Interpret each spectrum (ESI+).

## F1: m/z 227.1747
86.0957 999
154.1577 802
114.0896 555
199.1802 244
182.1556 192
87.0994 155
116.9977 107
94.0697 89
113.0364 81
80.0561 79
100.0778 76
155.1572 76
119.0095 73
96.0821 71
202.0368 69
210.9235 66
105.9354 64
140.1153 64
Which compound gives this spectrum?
Composition C12H23N2O2+; not identified further. Class: Carboxylic acids and derivatives. A better scan would help confirm this. RT 191 s.
Peak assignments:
86.0957 = C5H12N+
154.1577 = C10H20N+
199.1802 = C11H23N2O+

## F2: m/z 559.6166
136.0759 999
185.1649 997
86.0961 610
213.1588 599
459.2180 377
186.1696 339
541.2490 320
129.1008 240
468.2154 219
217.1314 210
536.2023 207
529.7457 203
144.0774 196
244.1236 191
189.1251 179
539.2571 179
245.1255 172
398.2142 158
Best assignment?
By mass alone: 136.0759 C8H10NO+, 86.0961 C5H12N+. RT 191 s.

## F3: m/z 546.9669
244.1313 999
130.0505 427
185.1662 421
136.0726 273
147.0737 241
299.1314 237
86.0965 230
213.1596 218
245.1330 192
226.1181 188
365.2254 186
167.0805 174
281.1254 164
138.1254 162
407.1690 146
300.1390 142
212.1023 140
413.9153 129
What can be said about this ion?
By mass alone: 86.0965 C5H12N+. RT 191 s.

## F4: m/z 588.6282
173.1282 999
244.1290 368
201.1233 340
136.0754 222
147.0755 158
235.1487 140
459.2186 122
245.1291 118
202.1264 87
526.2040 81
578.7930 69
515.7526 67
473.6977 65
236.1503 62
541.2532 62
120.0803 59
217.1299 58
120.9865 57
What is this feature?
By mass alone: 147.0755 C5H11N2O3+, 136.0754 C8H10NO+, 120.0803 C8H10N+. RT 194 s.

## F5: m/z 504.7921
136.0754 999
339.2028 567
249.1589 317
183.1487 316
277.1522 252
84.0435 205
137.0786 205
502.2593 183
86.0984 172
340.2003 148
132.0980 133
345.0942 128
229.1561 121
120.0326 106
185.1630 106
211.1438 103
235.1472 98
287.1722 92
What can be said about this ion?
By mass alone: 136.0754 C8H10NO+, 84.0435 C4H6NO+. RT 199 s.

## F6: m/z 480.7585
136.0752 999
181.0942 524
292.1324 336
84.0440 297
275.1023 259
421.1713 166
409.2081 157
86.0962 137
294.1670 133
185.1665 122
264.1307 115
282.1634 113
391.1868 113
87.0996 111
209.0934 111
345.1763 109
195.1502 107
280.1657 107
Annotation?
By mass alone: 86.0962 C5H12N+, 84.0440 C4H6NO+. RT 202 s.

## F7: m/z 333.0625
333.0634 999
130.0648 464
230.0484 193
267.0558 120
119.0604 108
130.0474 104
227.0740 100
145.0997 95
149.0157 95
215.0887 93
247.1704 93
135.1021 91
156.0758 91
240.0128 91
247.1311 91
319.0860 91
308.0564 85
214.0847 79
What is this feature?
By mass alone: 130.0648 C9H8N+. RT 203 s.

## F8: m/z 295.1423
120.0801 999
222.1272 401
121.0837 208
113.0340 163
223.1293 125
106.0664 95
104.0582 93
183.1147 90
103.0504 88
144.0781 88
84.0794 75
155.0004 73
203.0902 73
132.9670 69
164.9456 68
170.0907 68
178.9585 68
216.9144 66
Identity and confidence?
Ion C18H19N2O2+, likely [M+H]+ of C18H18N2O2; structure open. A better scan would help confirm this. RT 208 s.
Peak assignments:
103.0504 = C3H7N2O2+
113.0340 = C4H5N2O2+
120.0801 = C8H10N+
222.1272 = C16H16N+

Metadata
Species: Cutibacterium acnes
Mass spectrometer: maXis
Sample metadata: extract: methanol; method: polar C18 reverse phase, positive ESI, maXis Q-ToF; medium: fecal culture medium with bile salts; material: bacterial culture; time: 72 h anaerobic incubation; strain: Propionibacterium acnes HL050PA1
Project: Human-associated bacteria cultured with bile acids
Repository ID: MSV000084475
